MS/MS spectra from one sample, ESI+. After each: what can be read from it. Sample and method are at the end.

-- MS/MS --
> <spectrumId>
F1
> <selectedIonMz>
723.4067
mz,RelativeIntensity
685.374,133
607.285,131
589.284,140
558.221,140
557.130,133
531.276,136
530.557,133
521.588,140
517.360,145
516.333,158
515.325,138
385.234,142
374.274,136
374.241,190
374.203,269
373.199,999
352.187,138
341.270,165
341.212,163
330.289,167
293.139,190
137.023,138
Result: Ion formula probably C40H60NaO10+. A better scan would help confirm this. (p = 0.86). tR 400 s.

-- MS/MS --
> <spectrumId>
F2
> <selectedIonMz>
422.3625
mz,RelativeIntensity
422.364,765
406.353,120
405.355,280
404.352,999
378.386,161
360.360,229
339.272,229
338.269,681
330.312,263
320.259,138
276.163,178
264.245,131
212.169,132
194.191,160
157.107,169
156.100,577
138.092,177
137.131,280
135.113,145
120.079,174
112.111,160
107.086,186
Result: Mass differences fit H2O to 404.352. Ion formula probably C26H48NO3+. (p = 0.78). tR 374 s.

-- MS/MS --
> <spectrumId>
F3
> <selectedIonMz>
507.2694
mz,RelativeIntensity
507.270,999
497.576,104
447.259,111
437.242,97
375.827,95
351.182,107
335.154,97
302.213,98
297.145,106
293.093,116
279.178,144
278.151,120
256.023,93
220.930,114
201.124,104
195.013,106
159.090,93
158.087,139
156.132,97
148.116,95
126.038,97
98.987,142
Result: Ion formula probably C22H45NaO9P+. A better scan would help confirm this. tR 379 s.

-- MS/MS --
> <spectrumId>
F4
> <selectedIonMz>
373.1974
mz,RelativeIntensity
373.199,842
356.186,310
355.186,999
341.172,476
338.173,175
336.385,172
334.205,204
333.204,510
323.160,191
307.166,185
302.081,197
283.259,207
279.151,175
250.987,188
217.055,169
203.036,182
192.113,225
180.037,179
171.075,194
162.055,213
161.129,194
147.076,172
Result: Mass differences fit H2O to 355.186, CH4O to 341.172. Ion formula probably C20H30NaO5+. A better scan would help confirm this. tR 396 s.

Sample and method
Study organism: Scleractinia
Instrument: maXis
Preparation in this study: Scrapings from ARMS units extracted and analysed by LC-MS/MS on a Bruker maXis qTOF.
Run details: setting: coral reef with pH gradient, Papua New Guinea; method: maXis qTOF LC-MS; material: ARMS unit scrapings
Study: Papua New Guinea pH gradient ARMS
